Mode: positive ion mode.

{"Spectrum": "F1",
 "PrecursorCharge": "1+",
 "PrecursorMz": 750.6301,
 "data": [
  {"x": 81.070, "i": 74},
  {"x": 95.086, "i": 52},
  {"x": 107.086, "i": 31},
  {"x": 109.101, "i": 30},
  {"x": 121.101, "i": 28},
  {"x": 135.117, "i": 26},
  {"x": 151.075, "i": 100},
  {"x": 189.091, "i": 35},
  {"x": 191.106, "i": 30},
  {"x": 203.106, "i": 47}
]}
Fragments with one fitting formula: 109.101 C8H13+, 107.086 C8H11+, 95.086 C7H11+, 81.070 C6H9+. RT 579 s.

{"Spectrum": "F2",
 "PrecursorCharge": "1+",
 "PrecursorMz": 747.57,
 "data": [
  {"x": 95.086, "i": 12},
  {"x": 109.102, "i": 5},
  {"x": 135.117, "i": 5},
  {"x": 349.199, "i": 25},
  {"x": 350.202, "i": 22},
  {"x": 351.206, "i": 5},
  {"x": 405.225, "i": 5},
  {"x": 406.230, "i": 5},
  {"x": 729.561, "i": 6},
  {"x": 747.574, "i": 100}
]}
Fragments with one fitting formula: 109.102 C8H13+, 95.086 C7H11+. RT 573 s.

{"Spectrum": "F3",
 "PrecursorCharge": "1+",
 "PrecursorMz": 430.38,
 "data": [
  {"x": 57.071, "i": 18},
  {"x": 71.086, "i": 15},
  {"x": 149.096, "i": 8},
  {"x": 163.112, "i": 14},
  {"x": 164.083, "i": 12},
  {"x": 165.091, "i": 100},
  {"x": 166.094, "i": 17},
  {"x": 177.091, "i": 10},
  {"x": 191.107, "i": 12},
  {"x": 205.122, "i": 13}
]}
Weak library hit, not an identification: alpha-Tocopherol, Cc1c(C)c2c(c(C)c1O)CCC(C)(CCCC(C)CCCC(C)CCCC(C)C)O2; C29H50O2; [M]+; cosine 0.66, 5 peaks. Fragments with one fitting formula: 163.112 C11H15O+, 149.096 C10H13O+, 71.086 C5H11+, 57.071 C4H9+. RT 572 s.

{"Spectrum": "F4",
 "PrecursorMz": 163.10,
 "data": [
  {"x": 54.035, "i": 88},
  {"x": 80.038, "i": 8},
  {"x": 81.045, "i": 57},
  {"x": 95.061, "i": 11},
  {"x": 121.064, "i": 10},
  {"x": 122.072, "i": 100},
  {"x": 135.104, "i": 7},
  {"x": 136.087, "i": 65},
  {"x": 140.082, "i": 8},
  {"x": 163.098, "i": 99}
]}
Fragments with one fitting formula: 122.072 C6H8N3+, 95.061 C5H7N2+, 81.045 C4H5N2+. RT 574 s.

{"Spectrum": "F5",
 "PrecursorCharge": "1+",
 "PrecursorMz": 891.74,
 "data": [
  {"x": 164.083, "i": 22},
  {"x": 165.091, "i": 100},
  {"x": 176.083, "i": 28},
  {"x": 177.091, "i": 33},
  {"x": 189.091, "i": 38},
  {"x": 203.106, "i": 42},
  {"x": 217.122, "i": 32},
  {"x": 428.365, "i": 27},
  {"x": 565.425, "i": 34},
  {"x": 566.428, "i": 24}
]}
No confident match or formula. RT 583 s.

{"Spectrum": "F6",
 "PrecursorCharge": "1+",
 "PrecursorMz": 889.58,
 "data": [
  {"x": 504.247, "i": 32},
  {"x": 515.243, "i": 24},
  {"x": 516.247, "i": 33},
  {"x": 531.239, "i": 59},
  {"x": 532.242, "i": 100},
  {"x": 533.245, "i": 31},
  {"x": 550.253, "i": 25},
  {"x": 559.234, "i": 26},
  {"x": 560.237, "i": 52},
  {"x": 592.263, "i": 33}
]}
Unknown. RT 577 s.

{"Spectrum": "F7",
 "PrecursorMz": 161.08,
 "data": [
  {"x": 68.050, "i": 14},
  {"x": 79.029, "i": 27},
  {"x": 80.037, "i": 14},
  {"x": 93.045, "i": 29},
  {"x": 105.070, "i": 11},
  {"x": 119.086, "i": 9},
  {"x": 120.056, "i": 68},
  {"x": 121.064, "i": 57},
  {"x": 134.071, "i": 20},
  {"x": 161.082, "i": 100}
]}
Fragments with one fitting formula: 93.045 C5H5N2+, 79.029 C4H3N2+, 68.050 C4H6N+. RT 580 s.

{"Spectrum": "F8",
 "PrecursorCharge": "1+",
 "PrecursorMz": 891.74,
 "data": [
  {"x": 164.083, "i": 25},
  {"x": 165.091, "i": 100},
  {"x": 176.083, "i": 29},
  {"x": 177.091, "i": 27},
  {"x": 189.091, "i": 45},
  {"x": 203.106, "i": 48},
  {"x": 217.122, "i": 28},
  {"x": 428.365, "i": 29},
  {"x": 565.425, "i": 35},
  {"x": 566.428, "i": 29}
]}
No confident match or formula. RT 579 s.

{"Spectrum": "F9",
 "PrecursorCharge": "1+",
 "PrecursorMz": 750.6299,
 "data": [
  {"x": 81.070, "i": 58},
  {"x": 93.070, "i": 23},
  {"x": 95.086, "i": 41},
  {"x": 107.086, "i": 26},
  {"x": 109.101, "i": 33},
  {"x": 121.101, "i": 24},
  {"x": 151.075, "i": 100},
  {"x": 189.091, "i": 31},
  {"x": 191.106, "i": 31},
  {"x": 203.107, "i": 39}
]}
Fragments with one fitting formula: 109.101 C8H13+, 107.086 C8H11+, 95.086 C7H11+, 93.070 C7H9+, 81.070 C6H9+. RT 582 s.

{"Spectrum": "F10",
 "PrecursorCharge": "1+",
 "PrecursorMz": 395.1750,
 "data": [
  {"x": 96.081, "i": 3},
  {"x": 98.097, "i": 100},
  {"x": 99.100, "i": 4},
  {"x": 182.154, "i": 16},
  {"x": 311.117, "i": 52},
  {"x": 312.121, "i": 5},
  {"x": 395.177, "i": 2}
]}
Fragments with one fitting formula: 98.097 C6H12N+. RT 584 s.

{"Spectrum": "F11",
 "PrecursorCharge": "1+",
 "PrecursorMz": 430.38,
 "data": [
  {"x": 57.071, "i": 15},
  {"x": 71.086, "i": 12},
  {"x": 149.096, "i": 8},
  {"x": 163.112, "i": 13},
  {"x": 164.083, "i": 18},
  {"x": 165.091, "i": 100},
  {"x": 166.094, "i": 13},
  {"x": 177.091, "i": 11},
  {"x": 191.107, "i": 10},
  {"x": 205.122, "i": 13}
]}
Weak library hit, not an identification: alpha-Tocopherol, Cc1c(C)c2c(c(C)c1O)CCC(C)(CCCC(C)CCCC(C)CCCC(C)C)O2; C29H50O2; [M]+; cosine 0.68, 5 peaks. Fragments with one fitting formula: 163.112 C11H15O+, 149.096 C10H13O+, 71.086 C5H11+, 57.071 C4H9+. RT 576 s.

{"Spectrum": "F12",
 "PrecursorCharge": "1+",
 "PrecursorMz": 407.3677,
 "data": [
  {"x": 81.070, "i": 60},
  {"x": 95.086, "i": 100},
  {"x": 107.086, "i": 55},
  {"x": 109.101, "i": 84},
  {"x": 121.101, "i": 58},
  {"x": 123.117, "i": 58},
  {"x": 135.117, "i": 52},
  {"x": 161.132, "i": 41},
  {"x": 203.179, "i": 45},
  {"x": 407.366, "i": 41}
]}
Fragments with one fitting formula: 161.132 C12H17+, 109.101 C8H13+, 107.086 C8H11+, 95.086 C7H11+, 81.070 C6H9+. RT 574 s.

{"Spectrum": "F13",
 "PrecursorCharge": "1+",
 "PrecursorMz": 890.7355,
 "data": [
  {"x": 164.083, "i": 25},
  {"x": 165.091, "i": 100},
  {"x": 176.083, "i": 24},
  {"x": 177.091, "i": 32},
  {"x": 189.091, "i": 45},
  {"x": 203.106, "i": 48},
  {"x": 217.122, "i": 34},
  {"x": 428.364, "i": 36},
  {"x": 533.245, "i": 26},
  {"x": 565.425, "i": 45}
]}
Not annotated. RT 577 s.

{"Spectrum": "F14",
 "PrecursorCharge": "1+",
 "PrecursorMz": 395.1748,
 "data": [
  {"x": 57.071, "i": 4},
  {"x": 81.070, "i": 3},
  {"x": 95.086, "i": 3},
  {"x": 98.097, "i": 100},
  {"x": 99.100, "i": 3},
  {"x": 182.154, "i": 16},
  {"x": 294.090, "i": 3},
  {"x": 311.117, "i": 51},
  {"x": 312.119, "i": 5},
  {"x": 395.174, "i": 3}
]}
Fragments with one fitting formula: 98.097 C6H12N+. RT 580 s.

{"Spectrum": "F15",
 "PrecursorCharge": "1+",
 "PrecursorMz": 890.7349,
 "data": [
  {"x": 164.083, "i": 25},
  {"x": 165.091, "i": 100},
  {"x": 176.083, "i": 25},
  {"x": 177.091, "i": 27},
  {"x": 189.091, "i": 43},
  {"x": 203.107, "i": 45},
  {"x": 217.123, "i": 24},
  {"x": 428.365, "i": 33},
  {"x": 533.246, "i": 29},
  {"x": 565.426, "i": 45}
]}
Unassigned. RT 574 s.

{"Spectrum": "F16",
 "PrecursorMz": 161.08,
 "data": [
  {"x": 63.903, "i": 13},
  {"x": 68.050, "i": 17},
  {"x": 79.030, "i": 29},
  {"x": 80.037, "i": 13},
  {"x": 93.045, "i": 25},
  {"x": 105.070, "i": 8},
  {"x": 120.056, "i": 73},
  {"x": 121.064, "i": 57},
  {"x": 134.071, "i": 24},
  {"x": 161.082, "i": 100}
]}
Fragments with one fitting formula: 93.045 C5H5N2+, 79.030 C4H3N2+, 68.050 C4H6N+. RT 576 s.

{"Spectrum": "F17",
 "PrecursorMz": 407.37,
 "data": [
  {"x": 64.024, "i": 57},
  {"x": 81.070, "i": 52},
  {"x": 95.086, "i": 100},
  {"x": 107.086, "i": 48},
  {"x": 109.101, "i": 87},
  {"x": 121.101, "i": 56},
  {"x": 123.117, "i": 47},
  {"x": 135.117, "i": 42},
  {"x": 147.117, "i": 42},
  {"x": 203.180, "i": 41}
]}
Fragments with one fitting formula: 109.101 C8H13+, 107.086 C8H11+, 95.086 C7H11+, 81.070 C6H9+. RT 583 s.

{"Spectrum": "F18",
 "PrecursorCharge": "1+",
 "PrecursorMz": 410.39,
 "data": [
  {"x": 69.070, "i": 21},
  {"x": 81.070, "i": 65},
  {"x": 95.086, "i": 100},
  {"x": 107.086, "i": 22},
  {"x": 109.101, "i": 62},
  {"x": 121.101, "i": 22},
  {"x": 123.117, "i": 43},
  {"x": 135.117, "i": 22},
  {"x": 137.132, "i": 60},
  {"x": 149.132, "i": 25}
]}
Fragments with one fitting formula: 137.132 C10H17+, 109.101 C8H13+, 107.086 C8H11+, 95.086 C7H11+, 81.070 C6H9+, 69.070 C5H9+. RT 580 s.

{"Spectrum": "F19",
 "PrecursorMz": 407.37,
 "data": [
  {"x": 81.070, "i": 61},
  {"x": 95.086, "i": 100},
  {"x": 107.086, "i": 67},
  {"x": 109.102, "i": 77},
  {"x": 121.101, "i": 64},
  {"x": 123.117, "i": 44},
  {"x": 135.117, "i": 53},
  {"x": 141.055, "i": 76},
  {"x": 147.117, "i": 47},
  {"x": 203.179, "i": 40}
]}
Fragments with one fitting formula: 141.055 C7H9O3+, 109.102 C8H13+, 107.086 C8H11+, 95.086 C7H11+, 81.070 C6H9+. RT 579 s.

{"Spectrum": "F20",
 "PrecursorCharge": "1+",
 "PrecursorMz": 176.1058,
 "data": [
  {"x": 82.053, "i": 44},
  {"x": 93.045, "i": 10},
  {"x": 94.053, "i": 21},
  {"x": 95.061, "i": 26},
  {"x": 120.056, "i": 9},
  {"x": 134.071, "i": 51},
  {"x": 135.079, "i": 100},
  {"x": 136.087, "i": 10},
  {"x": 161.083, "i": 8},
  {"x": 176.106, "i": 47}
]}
Fragments with one fitting formula: 161.083 C8H9N4+, 136.087 C7H10N3+, 134.071 C7H8N3+, 120.056 C6H6N3+. RT 575 s.

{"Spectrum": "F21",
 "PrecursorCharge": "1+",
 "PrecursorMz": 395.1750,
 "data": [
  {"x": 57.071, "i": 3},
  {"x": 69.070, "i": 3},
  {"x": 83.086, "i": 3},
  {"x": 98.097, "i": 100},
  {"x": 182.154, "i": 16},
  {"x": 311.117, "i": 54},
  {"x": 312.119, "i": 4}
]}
Fragments with one fitting formula: 98.097 C6H12N+. RT 572 s.

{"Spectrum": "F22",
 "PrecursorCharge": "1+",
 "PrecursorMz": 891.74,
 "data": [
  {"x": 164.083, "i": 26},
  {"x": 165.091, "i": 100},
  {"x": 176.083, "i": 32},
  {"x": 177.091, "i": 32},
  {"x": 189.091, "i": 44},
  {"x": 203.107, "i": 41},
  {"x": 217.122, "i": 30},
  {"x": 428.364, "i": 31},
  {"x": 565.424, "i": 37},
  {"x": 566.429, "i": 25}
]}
No annotation. RT 573 s.

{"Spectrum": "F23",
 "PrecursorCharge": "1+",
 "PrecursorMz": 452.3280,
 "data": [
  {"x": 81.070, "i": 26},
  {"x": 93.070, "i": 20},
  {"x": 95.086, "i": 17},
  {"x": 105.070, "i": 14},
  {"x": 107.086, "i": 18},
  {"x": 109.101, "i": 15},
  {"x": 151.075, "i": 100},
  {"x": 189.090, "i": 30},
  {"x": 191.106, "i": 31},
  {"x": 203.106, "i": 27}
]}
Fragments with one fitting formula: 109.101 C8H13+, 107.086 C8H11+, 105.070 C8H9+, 95.086 C7H11+, 93.070 C7H9+, 81.070 C6H9+. RT 582 s.

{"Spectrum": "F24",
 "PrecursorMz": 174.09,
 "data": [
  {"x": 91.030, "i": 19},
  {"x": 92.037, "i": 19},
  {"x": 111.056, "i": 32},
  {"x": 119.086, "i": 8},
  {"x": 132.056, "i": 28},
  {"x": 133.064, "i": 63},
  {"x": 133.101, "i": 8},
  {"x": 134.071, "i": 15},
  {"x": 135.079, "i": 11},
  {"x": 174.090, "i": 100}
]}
Fragments with one fitting formula: 134.071 C7H8N3+, 132.056 C7H6N3+, 119.086 C9H11+. RT 581 s.

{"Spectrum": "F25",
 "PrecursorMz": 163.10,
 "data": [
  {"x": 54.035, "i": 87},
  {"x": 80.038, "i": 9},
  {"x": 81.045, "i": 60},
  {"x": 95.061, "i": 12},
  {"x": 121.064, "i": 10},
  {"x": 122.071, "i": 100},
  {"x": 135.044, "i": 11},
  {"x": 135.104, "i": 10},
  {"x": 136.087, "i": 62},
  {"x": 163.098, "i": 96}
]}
Fragments with one fitting formula: 95.061 C5H7N2+, 81.045 C4H5N2+, 54.035 C3H4N+. RT 581 s.

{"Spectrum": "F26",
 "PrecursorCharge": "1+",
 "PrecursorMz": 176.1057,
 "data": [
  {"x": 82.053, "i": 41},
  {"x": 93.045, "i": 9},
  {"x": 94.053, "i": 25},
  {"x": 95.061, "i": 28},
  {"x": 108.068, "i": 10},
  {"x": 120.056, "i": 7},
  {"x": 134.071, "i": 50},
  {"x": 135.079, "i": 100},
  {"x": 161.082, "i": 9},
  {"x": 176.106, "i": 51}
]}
Fragments with one fitting formula: 134.071 C7H8N3+, 120.056 C6H6N3+. RT 581 s.

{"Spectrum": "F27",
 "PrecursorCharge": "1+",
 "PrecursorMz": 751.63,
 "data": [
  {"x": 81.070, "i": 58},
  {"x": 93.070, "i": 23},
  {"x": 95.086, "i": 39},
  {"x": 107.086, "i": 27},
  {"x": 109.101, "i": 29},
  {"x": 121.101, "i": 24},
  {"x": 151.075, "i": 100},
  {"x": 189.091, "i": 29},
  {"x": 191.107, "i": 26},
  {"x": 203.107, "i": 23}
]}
Fragments with one fitting formula: 109.101 C8H13+, 107.086 C8H11+, 95.086 C7H11+, 93.070 C7H9+, 81.070 C6H9+. RT 583 s.

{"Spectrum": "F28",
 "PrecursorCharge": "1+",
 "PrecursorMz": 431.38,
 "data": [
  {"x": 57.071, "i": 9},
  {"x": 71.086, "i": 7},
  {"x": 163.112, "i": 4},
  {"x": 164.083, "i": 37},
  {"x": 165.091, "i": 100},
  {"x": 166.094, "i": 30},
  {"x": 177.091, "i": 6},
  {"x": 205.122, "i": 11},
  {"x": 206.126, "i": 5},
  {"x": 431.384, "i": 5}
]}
Fragments with one fitting formula: 71.086 C5H11+, 57.071 C4H9+. RT 579 s.

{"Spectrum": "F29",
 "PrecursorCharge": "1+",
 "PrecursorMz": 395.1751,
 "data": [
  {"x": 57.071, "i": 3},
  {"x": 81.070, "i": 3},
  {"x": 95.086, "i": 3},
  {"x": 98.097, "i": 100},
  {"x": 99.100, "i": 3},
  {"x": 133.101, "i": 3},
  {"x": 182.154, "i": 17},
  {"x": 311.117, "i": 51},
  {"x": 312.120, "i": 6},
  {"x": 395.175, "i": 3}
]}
Fragments with one fitting formula: 98.097 C6H12N+. RT 576 s.

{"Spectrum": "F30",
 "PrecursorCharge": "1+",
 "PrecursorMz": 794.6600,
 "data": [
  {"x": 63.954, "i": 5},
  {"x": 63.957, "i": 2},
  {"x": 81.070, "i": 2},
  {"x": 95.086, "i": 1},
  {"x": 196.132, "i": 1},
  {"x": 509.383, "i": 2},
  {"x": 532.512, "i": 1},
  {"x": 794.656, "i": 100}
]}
Fragments with one fitting formula: 95.086 C7H11+, 81.070 C6H9+. RT 581 s.

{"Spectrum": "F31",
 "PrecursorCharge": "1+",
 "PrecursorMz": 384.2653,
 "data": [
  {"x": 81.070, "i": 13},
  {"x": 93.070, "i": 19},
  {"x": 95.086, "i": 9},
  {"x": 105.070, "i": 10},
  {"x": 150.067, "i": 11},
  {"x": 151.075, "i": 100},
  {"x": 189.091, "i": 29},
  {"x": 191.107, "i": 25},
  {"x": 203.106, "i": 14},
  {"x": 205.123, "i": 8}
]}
Fragments with one fitting formula: 105.070 C8H9+, 95.086 C7H11+, 93.070 C7H9+, 81.070 C6H9+. RT 583 s.

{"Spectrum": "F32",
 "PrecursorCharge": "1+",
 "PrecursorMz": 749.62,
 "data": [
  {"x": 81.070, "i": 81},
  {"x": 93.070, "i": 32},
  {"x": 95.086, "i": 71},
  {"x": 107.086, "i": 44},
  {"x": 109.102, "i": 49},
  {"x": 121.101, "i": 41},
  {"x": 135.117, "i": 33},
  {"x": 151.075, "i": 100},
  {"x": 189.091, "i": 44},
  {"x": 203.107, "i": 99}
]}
Fragments with one fitting formula: 109.102 C8H13+, 107.086 C8H11+, 95.086 C7H11+, 93.070 C7H9+, 81.070 C6H9+. RT 579 s.

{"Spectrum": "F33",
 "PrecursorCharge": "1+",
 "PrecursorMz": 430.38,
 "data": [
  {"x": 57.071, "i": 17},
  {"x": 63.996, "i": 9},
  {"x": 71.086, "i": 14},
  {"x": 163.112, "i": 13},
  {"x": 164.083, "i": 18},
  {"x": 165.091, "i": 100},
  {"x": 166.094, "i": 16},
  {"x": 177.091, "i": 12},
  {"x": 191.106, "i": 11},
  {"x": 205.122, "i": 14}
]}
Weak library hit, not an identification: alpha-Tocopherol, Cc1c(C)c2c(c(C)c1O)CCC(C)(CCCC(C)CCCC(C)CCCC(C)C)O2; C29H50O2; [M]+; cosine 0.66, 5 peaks. Fragments with one fitting formula: 163.112 C11H15O+, 71.086 C5H11+, 57.071 C4H9+. RT 583 s.

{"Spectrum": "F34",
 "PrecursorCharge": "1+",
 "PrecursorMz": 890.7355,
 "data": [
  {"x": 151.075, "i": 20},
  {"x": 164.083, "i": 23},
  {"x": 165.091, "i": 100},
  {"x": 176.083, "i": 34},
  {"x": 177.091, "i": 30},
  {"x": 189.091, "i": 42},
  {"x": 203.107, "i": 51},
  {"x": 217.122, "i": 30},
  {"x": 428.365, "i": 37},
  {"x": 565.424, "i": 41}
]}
No annotation. RT 580 s.

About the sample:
Organism or sample type: Euphorbiaceae
Acquired on: Q-Exactive Plus
Preparation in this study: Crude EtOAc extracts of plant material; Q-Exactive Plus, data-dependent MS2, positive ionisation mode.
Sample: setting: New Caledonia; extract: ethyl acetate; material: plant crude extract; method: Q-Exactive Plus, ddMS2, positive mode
Project: New Caledonian Euphorbiaceae part1
Keywords: euphorbiaceae, new-caledonia
